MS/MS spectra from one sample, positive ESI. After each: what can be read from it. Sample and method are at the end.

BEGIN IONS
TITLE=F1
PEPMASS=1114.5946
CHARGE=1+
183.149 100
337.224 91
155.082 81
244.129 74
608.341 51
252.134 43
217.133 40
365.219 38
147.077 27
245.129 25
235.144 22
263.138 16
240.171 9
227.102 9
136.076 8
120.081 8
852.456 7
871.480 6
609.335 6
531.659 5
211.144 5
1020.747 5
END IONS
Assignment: Fragments with one fitting formula: 155.082 C7H11N2O2+, 147.077 C5H11N2O3+, 136.076 C8H10NO+, 120.081 C8H10N+. No confident formula. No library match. RT 3.1 min.

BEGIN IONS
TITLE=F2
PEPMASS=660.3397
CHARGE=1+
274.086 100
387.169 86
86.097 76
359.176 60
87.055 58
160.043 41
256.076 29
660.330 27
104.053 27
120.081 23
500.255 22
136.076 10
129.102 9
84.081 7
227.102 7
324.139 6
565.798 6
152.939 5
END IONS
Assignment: Fragments with one fitting formula: 136.076 C8H10NO+, 129.102 C6H13N2O+, 120.081 C8H10N+, 87.055 C3H7N2O+, 86.097 C5H12N+, 84.081 C5H10N+. No confident formula. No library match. RT 3.0 min.

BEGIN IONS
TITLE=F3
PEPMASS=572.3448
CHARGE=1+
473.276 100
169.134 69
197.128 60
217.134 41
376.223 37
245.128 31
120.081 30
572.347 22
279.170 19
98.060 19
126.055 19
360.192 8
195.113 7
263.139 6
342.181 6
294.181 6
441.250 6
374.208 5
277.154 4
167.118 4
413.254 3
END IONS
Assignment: Tentatively CC(C)CC(NC(=O)C(Cc1ccccc1)NC(=O)C1CCCN1C(=O)C1CCCN1C(=O)C(N)C(C)C)C(=O)O or a related isomer (C30H45N5O6, [M+H]+). Class: Polypeptides. RT 3.0 min.
Chance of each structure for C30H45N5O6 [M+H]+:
- CC(C)CC(NC(=O)C(Cc1ccccc1)NC(=O)C1CCCN1C(=O)C1CCCN1C(=O)C(N)C(C)C)C(=O)O, p=0.57
- CCC(C)C(NC(=O)C(Cc1ccccc1)NC(=O)C1CCCN1C(=O)C1CCCN1C(=O)C(N)C(C)C)C(=O)O (in silico), p=0.05
- something else, p=0.38
Annotated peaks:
- m/z 98.060 C5H8NO+
- m/z 120.081 C8H10N+
- m/z 126.055 C6H8NO2+
- m/z 169.134 C9H17N2O+
- m/z 195.113 C10H15N2O2+
- m/z 197.128 C10H17N2O2+
- m/z 217.134 C13H17N2O+
- m/z 245.128 C14H17N2O2+
- m/z 263.139 C14H19N2O3+
- m/z 277.154 C15H21N2O3+
- m/z 279.170 C15H23N2O3+
- m/z 294.181 C15H24N3O3+
- m/z 342.181 C19H24N3O3+
- m/z 360.192 C19H26N3O4+
- m/z 374.208 C20H28N3O4+
- m/z 376.223 C20H30N3O4+
- m/z 441.250 C24H33N4O4+
- m/z 473.276 C25H37N4O5+ loss of C5H9NO
- m/z 572.347 C30H46N5O6+ precursor

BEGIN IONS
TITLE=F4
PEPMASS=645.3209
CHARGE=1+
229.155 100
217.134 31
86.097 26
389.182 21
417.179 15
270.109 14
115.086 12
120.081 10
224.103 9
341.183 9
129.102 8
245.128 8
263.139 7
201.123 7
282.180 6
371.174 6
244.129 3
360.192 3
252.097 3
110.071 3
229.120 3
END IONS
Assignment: Fragments with one fitting formula: 129.102 C6H13N2O+, 120.081 C8H10N+, 115.086 C5H11N2O+, 86.097 C5H12N+. No confident formula. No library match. RT 2.9 min.

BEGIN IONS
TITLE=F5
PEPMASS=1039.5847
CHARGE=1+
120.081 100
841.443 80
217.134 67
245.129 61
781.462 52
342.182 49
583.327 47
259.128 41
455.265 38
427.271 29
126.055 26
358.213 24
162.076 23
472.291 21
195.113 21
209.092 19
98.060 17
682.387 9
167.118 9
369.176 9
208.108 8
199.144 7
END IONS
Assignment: Fragments with one fitting formula: 167.118 C9H15N2O+, 162.076 C6H12NO4+, 126.055 C6H8NO2+, 120.081 C8H10N+, 98.060 C5H8NO+. No confident formula. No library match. RT 3.1 min.

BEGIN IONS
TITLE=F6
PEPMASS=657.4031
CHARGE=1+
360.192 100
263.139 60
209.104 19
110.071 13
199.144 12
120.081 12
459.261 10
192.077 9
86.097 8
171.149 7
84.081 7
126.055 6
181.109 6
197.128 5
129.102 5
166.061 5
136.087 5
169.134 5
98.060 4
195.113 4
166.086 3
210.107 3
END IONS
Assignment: Fragments with one fitting formula: 171.149 C9H19N2O+, 129.102 C6H13N2O+, 126.055 C6H8NO2+, 120.081 C8H10N+, 110.071 C5H8N3+, 86.097 C5H12N+, 84.081 C5H10N+. No confident formula. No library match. RT 2.9 min.

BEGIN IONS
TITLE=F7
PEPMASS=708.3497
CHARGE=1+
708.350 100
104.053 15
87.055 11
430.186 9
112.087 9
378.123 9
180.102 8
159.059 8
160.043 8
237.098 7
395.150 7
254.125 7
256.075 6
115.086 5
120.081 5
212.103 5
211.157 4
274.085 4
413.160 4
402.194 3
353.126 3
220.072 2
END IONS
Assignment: Fragments with one fitting formula: 120.081 C8H10N+, 115.086 C5H11N2O+, 112.087 C5H10N3+, 87.055 C3H7N2O+. No confident formula. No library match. RT 3.0 min.

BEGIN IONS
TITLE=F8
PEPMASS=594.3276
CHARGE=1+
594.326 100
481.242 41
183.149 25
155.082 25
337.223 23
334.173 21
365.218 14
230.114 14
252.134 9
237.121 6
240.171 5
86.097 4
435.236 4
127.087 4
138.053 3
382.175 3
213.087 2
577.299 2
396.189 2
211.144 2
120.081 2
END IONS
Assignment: Tentative composition C30H45N5NaO6+. RT 3.0 min.
Annotated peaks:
- m/z 86.097 C5H12N+
- m/z 120.081 C8H10N+
- m/z 127.087 C6H11N2O+
- m/z 138.053 C5H9NNaO2+
- m/z 155.082 C7H11N2O2+
- m/z 183.149 C10H19N2O+
- m/z 211.144 C11H19N2O2+
- m/z 213.087 C9H13N2O4+
- m/z 230.114 C9H16N3O4+
- m/z 237.121 C10H18N2NaO3+
- m/z 240.171 C12H22N3O2+
- m/z 252.134 C12H18N3O3+
- m/z 334.173 C15H25N3NaO4+
- m/z 337.223 C17H29N4O3+
- m/z 365.218 C18H29N4O4+
- m/z 435.236 C23H32N4NaO3+
- m/z 481.242 C24H34N4NaO5+
- m/z 577.299 C30H42N4NaO6+ loss of NH3
- m/z 594.326 C30H45N5NaO6+ precursor

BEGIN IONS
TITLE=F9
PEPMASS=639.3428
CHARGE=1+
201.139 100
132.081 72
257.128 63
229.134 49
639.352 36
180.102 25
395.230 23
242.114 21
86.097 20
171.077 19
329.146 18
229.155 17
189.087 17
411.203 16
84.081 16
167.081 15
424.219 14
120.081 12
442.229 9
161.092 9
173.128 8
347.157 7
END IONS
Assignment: Fragments with one fitting formula: 173.128 C8H17N2O2+, 171.077 C7H11N2O3+, 167.081 C8H11N2O2+, 161.092 C6H13N2O3+, 132.081 C9H10N+, 120.081 C8H10N+, 86.097 C5H12N+, 84.081 C5H10N+. No confident formula. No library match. RT 2.9 min.

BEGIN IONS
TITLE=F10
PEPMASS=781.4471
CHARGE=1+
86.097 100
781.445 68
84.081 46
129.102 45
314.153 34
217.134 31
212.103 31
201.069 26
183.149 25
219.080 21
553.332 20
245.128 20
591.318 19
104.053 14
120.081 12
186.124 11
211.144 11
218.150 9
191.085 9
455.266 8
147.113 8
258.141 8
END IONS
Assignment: Fragments with one fitting formula: 147.113 C6H15N2O2+, 129.102 C6H13N2O+, 120.081 C8H10N+, 86.097 C5H12N+, 84.081 C5H10N+. No confident formula. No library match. RT 2.9 min.

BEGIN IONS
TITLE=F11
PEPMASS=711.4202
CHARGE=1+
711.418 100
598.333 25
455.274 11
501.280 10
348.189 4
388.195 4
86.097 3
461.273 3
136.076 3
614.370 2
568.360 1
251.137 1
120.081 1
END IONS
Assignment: Fragments with one fitting formula: 136.076 C8H10NO+, 86.097 C5H12N+. No confident formula. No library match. RT 2.8 min.

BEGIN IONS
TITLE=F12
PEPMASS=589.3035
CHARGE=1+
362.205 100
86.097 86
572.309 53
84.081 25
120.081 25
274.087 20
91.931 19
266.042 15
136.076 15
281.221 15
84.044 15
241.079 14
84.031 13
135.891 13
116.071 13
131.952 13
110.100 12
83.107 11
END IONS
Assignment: Fragments with one fitting formula: 136.076 C8H10NO+, 120.081 C8H10N+, 116.071 C5H10NO2+, 86.097 C5H12N+, 84.081 C5H10N+, 84.044 C4H6NO+. No confident formula. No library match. RT 3.0 min.

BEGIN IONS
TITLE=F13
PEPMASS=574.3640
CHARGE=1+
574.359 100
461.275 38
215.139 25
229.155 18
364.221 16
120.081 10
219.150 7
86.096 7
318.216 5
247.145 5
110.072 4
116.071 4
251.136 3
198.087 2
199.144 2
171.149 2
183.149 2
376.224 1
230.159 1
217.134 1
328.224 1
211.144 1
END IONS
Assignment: Fragments with one fitting formula: 120.081 C8H10N+, 116.071 C5H10NO2+, 110.072 C5H8N3+, 86.096 C5H12N+. No confident formula. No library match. RT 3.1 min.

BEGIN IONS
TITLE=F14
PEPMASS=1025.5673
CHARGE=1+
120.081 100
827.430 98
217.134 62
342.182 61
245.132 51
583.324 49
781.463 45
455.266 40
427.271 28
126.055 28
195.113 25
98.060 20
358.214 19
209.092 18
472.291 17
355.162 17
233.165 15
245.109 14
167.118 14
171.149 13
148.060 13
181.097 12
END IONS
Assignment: Tentative composition C50H77N10O13+. RT 2.9 min.
Annotated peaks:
- m/z 98.060 C5H8NO+
- m/z 120.081 C8H10N+
- m/z 126.055 C6H8NO2+
- m/z 148.060 C5H10NO4+
- m/z 167.118 C9H15N2O+
- m/z 171.149 C9H19N2O+
- m/z 181.097 C9H13N2O2+
- m/z 195.113 C10H15N2O2+
- m/z 209.092 C10H13N2O3+
- m/z 217.134 C13H17N2O+
- m/z 233.165 C14H21N2O+
- m/z 245.109 C5H17N4O7+
- m/z 342.182 C19H24N3O3+

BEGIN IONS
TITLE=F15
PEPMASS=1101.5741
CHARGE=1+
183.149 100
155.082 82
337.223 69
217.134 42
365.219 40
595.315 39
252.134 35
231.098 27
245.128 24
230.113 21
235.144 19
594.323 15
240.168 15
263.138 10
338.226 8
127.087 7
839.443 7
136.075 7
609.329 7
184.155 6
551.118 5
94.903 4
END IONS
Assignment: Fragments with one fitting formula: 155.082 C7H11N2O2+, 127.087 C6H11N2O+. No confident formula. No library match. RT 3.0 min.

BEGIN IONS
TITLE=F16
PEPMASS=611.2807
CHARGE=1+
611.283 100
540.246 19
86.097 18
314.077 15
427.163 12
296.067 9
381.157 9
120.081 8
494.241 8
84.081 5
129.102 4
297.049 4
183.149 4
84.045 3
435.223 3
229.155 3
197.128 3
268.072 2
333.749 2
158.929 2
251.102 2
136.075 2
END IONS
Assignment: Fragments with one fitting formula: 129.102 C6H13N2O+, 120.081 C8H10N+, 86.097 C5H12N+, 84.081 C5H10N+, 84.045 C4H6NO+. No confident formula. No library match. RT 3.0 min.

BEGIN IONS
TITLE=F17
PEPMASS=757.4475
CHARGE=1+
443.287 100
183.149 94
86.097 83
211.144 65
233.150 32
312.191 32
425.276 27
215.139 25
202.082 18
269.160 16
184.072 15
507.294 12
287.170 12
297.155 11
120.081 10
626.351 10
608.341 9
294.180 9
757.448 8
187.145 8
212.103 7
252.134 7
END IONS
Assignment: Fragments with one fitting formula: 120.081 C8H10N+, 86.097 C5H12N+. No confident formula. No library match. RT 2.9 min.

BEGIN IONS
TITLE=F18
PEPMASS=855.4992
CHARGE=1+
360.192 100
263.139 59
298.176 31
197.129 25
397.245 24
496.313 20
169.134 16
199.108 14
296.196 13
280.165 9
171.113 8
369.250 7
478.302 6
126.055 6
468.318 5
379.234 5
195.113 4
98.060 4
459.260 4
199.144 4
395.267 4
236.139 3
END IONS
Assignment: Tentatively CC(C)C(NC(=O)C(NC(=O)C1CCCN1C(=O)C(N)C(C)O)C(C)C)C(=O)NC(C(=O)N1CCCC1C(=O)N1CCCC1C(=O)NC(Cc1ccccc1)C(=O)O)C(C)C or a related isomer (C43H66N8O10, [M+H]+). Class: Polypeptides. RT 3.0 min.
Chance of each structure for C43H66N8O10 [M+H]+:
- CC(C)C(NC(=O)C(NC(=O)C1CCCN1C(=O)C(N)C(C)O)C(C)C)C(=O)NC(C(=O)N1CCCC1C(=O)N1CCCC1C(=O)NC(Cc1ccccc1)C(=O)O)C(C)C, p=0.64
- something else, p=0.36
Annotated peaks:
- m/z 126.055 C6H8NO2+
- m/z 169.134 C9H17N2O+
- m/z 171.113 C8H15N2O2+
- m/z 197.129 C10H17N2O2+
- m/z 199.108 C9H15N2O3+
- m/z 263.139 C14H19N2O3+
- m/z 280.165 C14H22N3O3+
- m/z 296.196 C15H26N3O3+
- m/z 298.176 C14H24N3O4+

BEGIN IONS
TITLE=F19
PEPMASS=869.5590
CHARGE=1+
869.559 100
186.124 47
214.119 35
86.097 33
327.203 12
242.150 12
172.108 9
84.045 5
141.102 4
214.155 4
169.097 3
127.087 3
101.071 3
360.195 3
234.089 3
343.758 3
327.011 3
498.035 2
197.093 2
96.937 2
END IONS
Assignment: Fragments with one fitting formula: 172.108 C7H14N3O2+, 169.097 C8H13N2O2+, 141.102 C7H13N2O+, 127.087 C6H11N2O+, 101.071 C4H9N2O+, 86.097 C5H12N+, 84.045 C4H6NO+. No confident formula. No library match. RT 3.0 min.

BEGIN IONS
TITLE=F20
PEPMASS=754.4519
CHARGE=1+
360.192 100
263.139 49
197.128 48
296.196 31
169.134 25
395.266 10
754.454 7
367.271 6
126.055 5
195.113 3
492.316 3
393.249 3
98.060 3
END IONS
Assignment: Ion C39H60N7O8+, likely [M+H]+ of C39H59N7O8; structure open. Class: Polypeptides. RT 3.0 min.
Chance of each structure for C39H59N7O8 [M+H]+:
- CC(C)C(N)C(=O)N1CCCC1C(=O)NC(C(=O)NC(C(=O)N1CCCC1C(=O)N1CCCC1C(=O)NC(Cc1ccccc1)C(=O)O)C(C)C)C(C)C (in silico), p=0.12
- something else, p=0.88
Annotated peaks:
- m/z 126.055 C6H8NO2+
- m/z 169.134 C9H17N2O+
- m/z 197.128 C10H17N2O2+
- m/z 263.139 C14H19N2O3+
- m/z 296.196 C15H26N3O3+
- m/z 360.192 C19H26N3O4+
- m/z 367.271 C19H35N4O3+
- m/z 395.266 C20H35N4O4+
- m/z 754.454 C39H60N7O8+ precursor

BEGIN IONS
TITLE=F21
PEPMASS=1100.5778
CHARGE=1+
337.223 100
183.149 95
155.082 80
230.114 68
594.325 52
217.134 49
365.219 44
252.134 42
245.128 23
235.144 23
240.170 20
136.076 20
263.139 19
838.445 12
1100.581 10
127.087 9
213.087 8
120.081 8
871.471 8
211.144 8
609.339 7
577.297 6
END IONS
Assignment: Tentatively CCC(C)C(NC(=O)C1CCCN1C(=O)CNC(=O)C1CCCN1C(=O)C(Cc1ccccc1)NC(=O)C1CCCN1C(=O)C(Cc1ccc(O)cc1)NC(=O)C(N)C(C)C)C(=O)N1CCCC1C(=O)NC(CC(N)=O)C(=O)O or a related isomer (C55H77N11O13, [M+H]+). Class: Carboxylic acids and derivatives. RT 2.9 min.
Chance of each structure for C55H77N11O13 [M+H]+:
- CCC(C)C(NC(=O)C1CCCN1C(=O)CNC(=O)C1CCCN1C(=O)C(Cc1ccccc1)NC(=O)C1CCCN1C(=O)C(Cc1ccc(O)cc1)NC(=O)C(N)C(C)C)C(=O)N1CCCC1C(=O)NC(CC(N)=O)C(=O)O, p=0.20
- something else, p=0.80
Annotated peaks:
- m/z 120.081 C8H10N+
- m/z 127.087 C6H11N2O+
- m/z 136.076 C8H10NO+
- m/z 155.082 C7H11N2O2+
- m/z 183.149 C10H19N2O+
- m/z 211.144 C11H19N2O2+
- m/z 213.087 C9H13N2O4+
- m/z 217.134 C13H17N2O+
- m/z 230.114 C9H16N3O4+
- m/z 235.144 C13H19N2O2+
- m/z 240.170 C12H22N3O2+
- m/z 245.128 C14H17N2O2+
- m/z 252.134 C12H18N3O3+
- m/z 263.139 C14H19N2O3+
- m/z 1100.581 C55H78N11O13+ precursor

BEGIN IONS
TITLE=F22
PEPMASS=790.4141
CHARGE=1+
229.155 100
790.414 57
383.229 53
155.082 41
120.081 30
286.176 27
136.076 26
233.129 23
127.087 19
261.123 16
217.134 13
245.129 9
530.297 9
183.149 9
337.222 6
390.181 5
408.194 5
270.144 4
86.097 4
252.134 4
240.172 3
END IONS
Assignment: Likely CCC(C)C(NC(=O)C1CCCN1C(=O)CNC(=O)C1CCCN1C(=O)C(Cc1ccccc1)NC(=O)C1CCCN1C(=O)C(N)Cc1ccc(O)cc1)C(=O)O or a close isomer (C41H55N7O9, [M+H]+). RT 3.0 min.
Chance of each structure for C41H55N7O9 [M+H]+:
- CCC(C)C(NC(=O)C1CCCN1C(=O)CNC(=O)C1CCCN1C(=O)C(Cc1ccccc1)NC(=O)C1CCCN1C(=O)C(N)Cc1ccc(O)cc1)C(=O)O, p=0.72
- something else, p=0.28
Annotated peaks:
- m/z 86.097 C5H12N+
- m/z 120.081 C8H10N+
- m/z 127.087 C6H11N2O+
- m/z 136.076 C8H10NO+
- m/z 155.082 C7H11N2O2+
- m/z 183.149 C10H19N2O+
- m/z 217.134 C13H17N2O+
- m/z 229.155 C11H21N2O3+
- m/z 233.129 C13H17N2O2+
- m/z 245.129 C14H17N2O2+
- m/z 252.134 C12H18N3O3+
- m/z 261.123 C14H17N2O3+
- m/z 270.144 C12H20N3O4+
- m/z 286.176 C13H24N3O4+
- m/z 337.222 C16H33O7+
- m/z 383.229 C18H31N4O5+
- m/z 390.181 C23H24N3O3+
- m/z 408.194 C24H22N7+
- m/z 530.297 C27H40N5O6+
- m/z 790.414 C41H56N7O9+ precursor

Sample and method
Species: Bacillus subtilis
MS platform: Q-Exactive
Genotype: wild type
Data set: SystemWide MS course MZmine-GNPS tutorial Test Data
Repository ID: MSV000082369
